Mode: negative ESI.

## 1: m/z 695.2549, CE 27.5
309.0612 45
194.0538 55
193.0504 999 C10H9O4-
178.0270 46
149.0609 54 C9H9O2-
134.0374 495 C8H6O2-•
117.0347 40 C8H5O-
115.0037 66 C4H3O4-
96.9601 44
71.0138 141 C3H3O2-
What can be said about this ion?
Tentative composition C33H43O16-. Confidence 0.78.

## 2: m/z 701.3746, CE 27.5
701.3752 999 precursor
397.1341 86
217.1080 707 C10H17O5-
211.1338 139 C12H19O3-
187.0974 103 C9H15O4-
179.1079 71 C11H15O2-
171.0662 75 C8H11O4-
153.0921 243 C9H13O2-
150.0685 100 C9H10O2-•
135.0817 125 C9H11O-
127.0765 86 C7H11O2-
123.0816 72 C8H11O-
109.0660 120 C7H9O-
96.9601 73
89.0244 243 C3H5O3-
71.0138 85 C3H3O2-
61.9883 70
59.0137 82 C2H3O2-
Best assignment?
Ion C35H57O14-, likely [M-H]- of C35H58O14; structure open. Confidence 0.77.

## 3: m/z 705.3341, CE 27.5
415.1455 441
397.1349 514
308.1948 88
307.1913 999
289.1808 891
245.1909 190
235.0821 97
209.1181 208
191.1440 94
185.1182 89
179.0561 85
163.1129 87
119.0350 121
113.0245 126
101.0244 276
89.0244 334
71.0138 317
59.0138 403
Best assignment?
Tentative composition C33H53O16-.

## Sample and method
Source given for the study: Boehmeria nivea
Acquired on: Q Exactive
Dataset: Reference metabolome of Boehmeria nivea, several tissues, redundant spectra removed
